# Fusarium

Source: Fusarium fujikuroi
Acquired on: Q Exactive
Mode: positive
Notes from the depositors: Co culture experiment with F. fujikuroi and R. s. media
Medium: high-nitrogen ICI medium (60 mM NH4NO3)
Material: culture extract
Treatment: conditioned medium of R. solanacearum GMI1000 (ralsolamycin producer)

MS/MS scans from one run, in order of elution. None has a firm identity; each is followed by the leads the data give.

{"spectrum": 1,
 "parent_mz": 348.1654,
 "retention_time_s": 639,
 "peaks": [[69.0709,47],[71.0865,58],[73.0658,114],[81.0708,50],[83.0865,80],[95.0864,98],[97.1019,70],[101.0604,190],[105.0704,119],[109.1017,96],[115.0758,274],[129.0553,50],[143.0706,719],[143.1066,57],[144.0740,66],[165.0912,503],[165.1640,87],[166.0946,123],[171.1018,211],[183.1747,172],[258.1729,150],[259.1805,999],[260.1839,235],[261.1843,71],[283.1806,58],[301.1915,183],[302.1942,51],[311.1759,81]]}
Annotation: Ion C15H26NO8+, likely [M+NH4]+ of C15H22O8; structure open.
Fragment ions: 69.0709: C5H9+; 71.0865: C5H11+; 73.0658: C4H9O+; 81.0708: C6H9+; 83.0865: C6H11+; 95.0864: C7H11+; 97.1019: C7H13+; 101.0604: C5H9O2+; 105.0704: C8H9+; 109.1017: C8H13+; 115.0758: C6H11O2+; 129.0553: C6H9O3+; 143.1066: C8H15O2+; 165.0912: C10H13O2+ (loss of C5H13NO6); 165.1640: C12H21+ (loss of C3H5NO8); 171.1018: C9H15O3+ (loss of C6H11NO5); 183.1747: C12H23O+ (loss of C3H3NO7)

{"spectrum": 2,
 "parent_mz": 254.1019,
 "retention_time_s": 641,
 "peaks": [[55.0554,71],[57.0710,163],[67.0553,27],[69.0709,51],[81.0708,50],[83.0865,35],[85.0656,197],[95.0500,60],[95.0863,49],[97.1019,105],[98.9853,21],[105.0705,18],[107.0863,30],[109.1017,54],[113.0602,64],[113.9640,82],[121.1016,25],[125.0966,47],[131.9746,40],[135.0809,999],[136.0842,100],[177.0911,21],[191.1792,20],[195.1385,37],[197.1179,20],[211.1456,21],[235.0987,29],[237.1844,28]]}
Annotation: Low-mass fragments fit 135.0809 C9H11O+, 113.0602 C6H9O2+, 109.1017 C8H13+, 97.1019 C7H13+, 95.0500 C6H7O+, 85.0656 C5H9O+. Candidate ion formulas, none certain: C12H16NO5+ (61% of fragment height).

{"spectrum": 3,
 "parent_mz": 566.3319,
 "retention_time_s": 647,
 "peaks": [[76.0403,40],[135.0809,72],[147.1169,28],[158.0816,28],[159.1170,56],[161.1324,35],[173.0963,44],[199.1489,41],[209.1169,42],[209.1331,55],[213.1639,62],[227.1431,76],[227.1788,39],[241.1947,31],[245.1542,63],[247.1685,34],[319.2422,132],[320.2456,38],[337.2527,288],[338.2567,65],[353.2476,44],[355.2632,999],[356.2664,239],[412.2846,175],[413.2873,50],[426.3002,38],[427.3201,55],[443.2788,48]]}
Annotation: [M+H]+ of C30H47NO9; a weak lead is CC(CCC(=O)NCC(=O)O)C1CCC2C3C(O)CC4CC(OC(=O)CCC(=O)O)CCC4(C)C3CC(O)C12C or something close to it. Likely class: Steroids and steroid derivatives.
Fragment ions: 76.0403: C2H6NO2+; 135.0809: C9H11O+; 159.1170: C12H15+; 173.0963: C12H13O+; 199.1489: C15H19+; 209.1331: C16H17+; 213.1639: C16H21+; 227.1431: C16H19O+; 245.1542: C16H21O2+; 337.2527: C24H33O+; 353.2476: C24H33O2+; 355.2632: C24H35O2+; 412.2846: C26H38NO3+ (loss of C4H10O6); 443.2788: C27H39O5+ (loss of C3H9NO4)
Candidates for C30H47NO9 [M+H]+, with the chance of each: CC(CCC(=O)NCC(=O)O)C1CCC2C3C(O)CC4CC(OC(=O)CCC(=O)O)CCC4(C)C3CC(O)C12C (0.35); other (0.65)

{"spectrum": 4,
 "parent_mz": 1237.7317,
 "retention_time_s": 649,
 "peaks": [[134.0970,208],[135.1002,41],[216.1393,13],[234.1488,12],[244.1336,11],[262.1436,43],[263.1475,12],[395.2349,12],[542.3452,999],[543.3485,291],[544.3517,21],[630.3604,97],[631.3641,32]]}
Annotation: Best ion formula, uncertain: C66H106N2NaO18+. This ion alone may not settle the call. Some main peaks are unassigned, so the spectrum may be mixed.

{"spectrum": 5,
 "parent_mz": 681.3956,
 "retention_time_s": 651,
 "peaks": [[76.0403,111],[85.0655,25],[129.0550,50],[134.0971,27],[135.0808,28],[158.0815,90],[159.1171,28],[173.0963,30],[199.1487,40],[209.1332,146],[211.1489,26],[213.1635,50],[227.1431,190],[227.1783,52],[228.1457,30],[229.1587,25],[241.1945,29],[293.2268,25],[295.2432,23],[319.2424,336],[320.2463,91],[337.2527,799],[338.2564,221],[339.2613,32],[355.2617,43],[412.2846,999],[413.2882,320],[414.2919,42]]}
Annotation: Low-mass fragments fit 158.0815 C7H12NO3+, 76.0403 C2H6NO2+.

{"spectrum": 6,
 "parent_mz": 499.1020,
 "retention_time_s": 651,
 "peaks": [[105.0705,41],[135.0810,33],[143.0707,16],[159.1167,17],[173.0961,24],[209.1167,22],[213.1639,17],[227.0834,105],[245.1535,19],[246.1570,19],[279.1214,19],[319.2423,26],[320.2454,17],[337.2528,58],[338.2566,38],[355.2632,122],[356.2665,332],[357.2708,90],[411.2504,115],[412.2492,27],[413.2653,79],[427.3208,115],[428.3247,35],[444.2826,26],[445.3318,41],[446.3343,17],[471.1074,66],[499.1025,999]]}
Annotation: Low-mass fragments fit 159.1167 C12H15+, 135.0810 C9H11O+, 105.0705 C8H9+.

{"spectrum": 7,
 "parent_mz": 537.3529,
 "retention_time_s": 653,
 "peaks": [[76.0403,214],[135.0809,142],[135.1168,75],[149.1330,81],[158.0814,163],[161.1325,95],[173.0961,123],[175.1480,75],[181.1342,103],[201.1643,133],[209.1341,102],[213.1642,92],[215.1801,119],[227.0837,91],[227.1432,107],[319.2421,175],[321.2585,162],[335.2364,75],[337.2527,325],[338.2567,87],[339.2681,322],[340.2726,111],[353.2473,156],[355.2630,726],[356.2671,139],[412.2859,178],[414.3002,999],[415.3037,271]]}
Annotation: [M+H]+ of C29H48N2O7; a weak lead is CC(CCC(=O)NCC(=O)O)C1CCC2C3C(O)CC4CC(NC(CO)C(=O)O)CCC4(C)C3CCC12C or something close to it. Likely class: Steroids and steroid derivatives.
Fragment ions: 76.0403: C2H6NO2+; 135.0809: C9H11O+; 135.1168: C10H15+; 149.1330: C11H17+; 158.0814: C7H12NO3+; 161.1325: C12H17+; 173.0961: C12H13O+; 175.1480: C13H19+; 181.1342: C10H17N2O+; 201.1643: C15H21+; 209.1341: C16H17+; 213.1642: C16H21+; 215.1801: C16H23+; 227.1432: C16H19O+; 339.2681: C24H35O+ (loss of C5H14N2O6); 355.2630: C24H35O2+ (loss of C5H14N2O5); 412.2859: C26H38NO3+ (loss of C3H11NO4); 414.3002: C26H40NO3+ (loss of C3H9NO4)

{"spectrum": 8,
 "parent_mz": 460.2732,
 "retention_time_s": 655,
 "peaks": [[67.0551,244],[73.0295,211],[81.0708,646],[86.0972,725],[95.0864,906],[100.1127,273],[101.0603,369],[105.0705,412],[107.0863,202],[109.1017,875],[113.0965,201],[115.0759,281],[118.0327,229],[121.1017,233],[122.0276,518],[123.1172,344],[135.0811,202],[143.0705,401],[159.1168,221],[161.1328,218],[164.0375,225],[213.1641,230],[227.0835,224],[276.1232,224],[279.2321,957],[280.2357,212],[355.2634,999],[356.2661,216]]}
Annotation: Low-mass fragments fit 161.1328 C12H17+, 159.1168 C12H15+, 135.0811 C9H11O+, 123.1172 C9H15+, 121.1017 C9H13+, 115.0759 C6H11O2+, 113.0965 C7H13O+, 109.1017 C8H13+, 107.0863 C8H11+, 105.0705 C8H9+, 101.0603 C5H9O2+, 100.1127 C6H14N+, 95.0864 C7H11+, 86.0972 C5H12N+, 81.0708 C6H9+, 67.0551 C5H7+. Commonly read as 86.0972 (leucine or isoleucine immonium), though other structures fit.

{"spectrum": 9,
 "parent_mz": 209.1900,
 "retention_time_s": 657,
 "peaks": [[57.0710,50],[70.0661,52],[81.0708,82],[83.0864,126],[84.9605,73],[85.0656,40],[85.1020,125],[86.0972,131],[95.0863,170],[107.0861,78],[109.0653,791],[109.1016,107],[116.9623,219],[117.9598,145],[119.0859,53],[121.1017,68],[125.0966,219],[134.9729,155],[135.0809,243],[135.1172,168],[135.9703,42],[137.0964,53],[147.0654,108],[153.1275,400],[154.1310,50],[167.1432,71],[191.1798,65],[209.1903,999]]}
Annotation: Precursor loses C4H8 to 153.1275. Low-mass fragments fit 137.0964 C9H13O+, 135.1172 C10H15+, 125.0966 C8H13O+, 121.1017 C9H13+, 109.1016 C8H13+, 109.0653 C7H9O+, 107.0861 C8H11+, 95.0863 C7H11+, 85.1020 C6H13+, 85.0656 C5H9O+, 83.0864 C6H11+, 81.0708 C6H9+.

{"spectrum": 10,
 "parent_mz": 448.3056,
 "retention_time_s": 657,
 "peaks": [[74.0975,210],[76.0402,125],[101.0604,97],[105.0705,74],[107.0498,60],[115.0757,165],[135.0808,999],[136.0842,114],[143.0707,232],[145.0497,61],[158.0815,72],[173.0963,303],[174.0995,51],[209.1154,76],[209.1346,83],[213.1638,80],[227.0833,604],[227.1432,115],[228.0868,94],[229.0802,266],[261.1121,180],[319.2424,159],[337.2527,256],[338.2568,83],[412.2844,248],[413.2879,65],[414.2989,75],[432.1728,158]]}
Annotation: Best ion formula, uncertain: C26H42NO5+.
Fragment ions: 74.0975: C4H12N+; 76.0402: C2H6NO2+; 101.0604: C5H9O2+; 105.0705: C8H9+; 107.0498: C7H7O+; 115.0757: C6H11O2+; 135.0808: C9H11O+; 145.0497: C6H9O4+; 158.0815: C7H12NO3+; 173.0963: C12H13O+; 213.1638: C16H21+; 227.1432: C16H19O+; 261.1121: C15H17O4+ (loss of C11H25NO); 319.2424: C24H31+ (loss of C2H11NO5); 337.2527: C24H33O+ (loss of C2H9NO4); 412.2844: C26H38NO3+ (loss of 2 H2O)

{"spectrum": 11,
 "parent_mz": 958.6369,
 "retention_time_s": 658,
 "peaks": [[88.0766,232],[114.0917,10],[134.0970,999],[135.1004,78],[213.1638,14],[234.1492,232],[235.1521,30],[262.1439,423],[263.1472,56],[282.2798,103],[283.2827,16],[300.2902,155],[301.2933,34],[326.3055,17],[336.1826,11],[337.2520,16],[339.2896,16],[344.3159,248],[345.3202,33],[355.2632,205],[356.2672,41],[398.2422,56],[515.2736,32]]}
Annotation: Low-mass fragments fit 134.0970 C9H12N+, 88.0766 C4H10NO+.

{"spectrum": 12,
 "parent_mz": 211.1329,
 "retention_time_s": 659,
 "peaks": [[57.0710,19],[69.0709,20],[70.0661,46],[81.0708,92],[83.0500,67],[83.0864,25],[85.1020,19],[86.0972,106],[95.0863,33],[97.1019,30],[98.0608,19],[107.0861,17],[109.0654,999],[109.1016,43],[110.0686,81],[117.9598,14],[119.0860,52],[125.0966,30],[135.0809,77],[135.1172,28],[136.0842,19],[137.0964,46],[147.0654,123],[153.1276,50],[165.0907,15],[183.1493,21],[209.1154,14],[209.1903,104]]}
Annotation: Low-mass fragments fit 135.0809 C9H11O+, 119.0860 C9H11+, 109.0654 C7H9O+, 86.0972 C5H12N+, 83.0500 C5H7O+, 81.0708 C6H9+.

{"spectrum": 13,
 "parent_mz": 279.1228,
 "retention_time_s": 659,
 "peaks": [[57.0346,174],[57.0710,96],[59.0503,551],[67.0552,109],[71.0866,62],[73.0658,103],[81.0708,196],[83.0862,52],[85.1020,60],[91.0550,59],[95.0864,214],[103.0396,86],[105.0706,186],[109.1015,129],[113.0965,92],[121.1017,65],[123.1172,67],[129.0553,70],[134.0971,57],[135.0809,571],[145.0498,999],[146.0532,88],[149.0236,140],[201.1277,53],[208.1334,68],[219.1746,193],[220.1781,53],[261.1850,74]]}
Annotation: Best ion formula, uncertain: C15H19O5+.
Fragment ions: 57.0346: C3H5O+; 57.0710: C4H9+; 59.0503: C3H7O+; 67.0552: C5H7+; 71.0866: C5H11+; 73.0658: C4H9O+; 81.0708: C6H9+ (loss of C9H10O5); 83.0862: C6H11+ (loss of C9H8O5); 85.1020: C6H13+ (loss of C9H6O5); 91.0550: C7H7+ (loss of C8H12O5); 95.0864: C7H11+ (loss of C8H8O5); 103.0396: C4H7O3+ (loss of C11H12O2); 105.0706: C8H9+ (loss of C7H10O5); 109.1015: C8H13+ (loss of C7H6O5); 113.0965: C7H13O+ (loss of C8H6O4); 121.1017: C9H13+ (loss of C6H6O5); 123.1172: C9H15+ (loss of C6H4O5); 129.0553: C6H9O3+ (loss of C9H10O2); 135.0809: C9H11O+ (loss of C6H8O4); 145.0498: C6H9O4+ (loss of C9H10O); 149.0236: C8H5O3+ (loss of C7H14O2); 201.1277: C14H17O+ (loss of CH2O4)

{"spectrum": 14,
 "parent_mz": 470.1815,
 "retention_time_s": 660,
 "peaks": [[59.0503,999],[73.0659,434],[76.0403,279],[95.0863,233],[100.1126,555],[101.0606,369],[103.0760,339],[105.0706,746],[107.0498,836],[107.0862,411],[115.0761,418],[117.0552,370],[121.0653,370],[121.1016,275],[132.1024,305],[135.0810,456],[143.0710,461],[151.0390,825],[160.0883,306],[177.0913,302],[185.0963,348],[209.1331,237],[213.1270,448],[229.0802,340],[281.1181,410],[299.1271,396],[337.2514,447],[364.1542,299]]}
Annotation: Low-mass fragments fit 135.0810 C9H11O+, 132.1024 C6H14NO2+, 121.1016 C9H13+, 121.0653 C8H9O+, 117.0552 C5H9O3+, 115.0761 C6H11O2+, 107.0862 C8H11+, 107.0498 C7H7O+, 105.0706 C8H9+, 103.0760 C5H11O2+, 101.0606 C5H9O2+, 100.1126 C6H14N+, 95.0863 C7H11+, 76.0403 C2H6NO2+.

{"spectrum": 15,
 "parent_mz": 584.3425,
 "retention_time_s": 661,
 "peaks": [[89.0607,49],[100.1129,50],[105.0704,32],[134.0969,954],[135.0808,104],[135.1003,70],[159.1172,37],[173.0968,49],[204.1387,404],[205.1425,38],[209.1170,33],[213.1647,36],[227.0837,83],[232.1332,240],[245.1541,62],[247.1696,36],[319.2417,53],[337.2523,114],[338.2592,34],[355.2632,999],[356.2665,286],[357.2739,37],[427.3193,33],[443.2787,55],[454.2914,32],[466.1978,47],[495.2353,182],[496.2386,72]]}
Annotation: Best ion formula, uncertain: C30H50NO10+.
Fragment ions: 89.0607: C4H9O2+; 135.0808: C9H11O+; 173.0968: C12H13O+; 204.1387: C13H18NO+; 232.1332: C14H18NO2+; 245.1541: C16H21O2+; 319.2417: C24H31+; 355.2632: C24H35O2+; 443.2787: C27H39O5+ (loss of C3H11NO5)

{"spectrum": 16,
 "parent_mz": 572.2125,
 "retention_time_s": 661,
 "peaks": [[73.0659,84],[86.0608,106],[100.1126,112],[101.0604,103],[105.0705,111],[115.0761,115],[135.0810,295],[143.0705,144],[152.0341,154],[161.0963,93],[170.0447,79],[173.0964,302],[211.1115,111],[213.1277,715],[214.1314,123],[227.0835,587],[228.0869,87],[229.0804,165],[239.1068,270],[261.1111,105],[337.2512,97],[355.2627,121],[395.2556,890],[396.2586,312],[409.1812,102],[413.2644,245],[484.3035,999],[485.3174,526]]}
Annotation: Low-mass fragments fit 135.0810 C9H11O+, 115.0761 C6H11O2+, 105.0705 C8H9+, 101.0604 C5H9O2+, 100.1126 C6H14N+, 86.0608 C4H8NO+.

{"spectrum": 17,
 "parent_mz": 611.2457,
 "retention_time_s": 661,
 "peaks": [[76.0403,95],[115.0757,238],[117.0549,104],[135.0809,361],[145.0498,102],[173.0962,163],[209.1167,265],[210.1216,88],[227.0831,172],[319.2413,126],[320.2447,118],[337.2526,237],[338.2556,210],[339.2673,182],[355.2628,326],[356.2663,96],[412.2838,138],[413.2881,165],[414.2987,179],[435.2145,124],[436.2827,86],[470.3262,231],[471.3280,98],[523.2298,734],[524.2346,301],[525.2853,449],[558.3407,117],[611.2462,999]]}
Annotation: Precursor loses C6H8O6 to 435.2145. Low-mass fragments fit 135.0809 C9H11O+, 117.0549 C5H9O3+, 115.0757 C6H11O2+, 76.0403 C2H6NO2+.

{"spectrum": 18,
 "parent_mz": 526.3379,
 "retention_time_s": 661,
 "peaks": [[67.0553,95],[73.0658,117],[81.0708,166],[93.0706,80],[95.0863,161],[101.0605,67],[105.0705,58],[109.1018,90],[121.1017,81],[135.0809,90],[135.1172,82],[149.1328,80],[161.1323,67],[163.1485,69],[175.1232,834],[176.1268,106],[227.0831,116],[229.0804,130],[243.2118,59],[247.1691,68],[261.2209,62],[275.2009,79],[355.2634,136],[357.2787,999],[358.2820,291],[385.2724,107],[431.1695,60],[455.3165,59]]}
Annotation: Low-mass fragments fit 163.1485 C12H19+, 161.1323 C12H17+, 149.1328 C11H17+, 135.1172 C10H15+, 135.0809 C9H11O+, 121.1017 C9H13+, 109.1018 C8H13+, 105.0705 C8H9+, 101.0605 C5H9O2+, 95.0863 C7H11+, 93.0706 C7H9+, 81.0708 C6H9+.

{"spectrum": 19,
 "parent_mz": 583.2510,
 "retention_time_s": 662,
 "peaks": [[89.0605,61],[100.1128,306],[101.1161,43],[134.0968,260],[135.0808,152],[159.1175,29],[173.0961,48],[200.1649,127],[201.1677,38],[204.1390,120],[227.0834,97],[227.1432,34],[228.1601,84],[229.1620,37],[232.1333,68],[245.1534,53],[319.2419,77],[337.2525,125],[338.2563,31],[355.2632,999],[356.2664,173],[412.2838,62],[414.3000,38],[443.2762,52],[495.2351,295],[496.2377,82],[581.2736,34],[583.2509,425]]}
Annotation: Low-mass fragments fit 135.0808 C9H11O+, 134.0968 C9H12N+, 100.1128 C6H14N+, 89.0605 C4H9O2+.
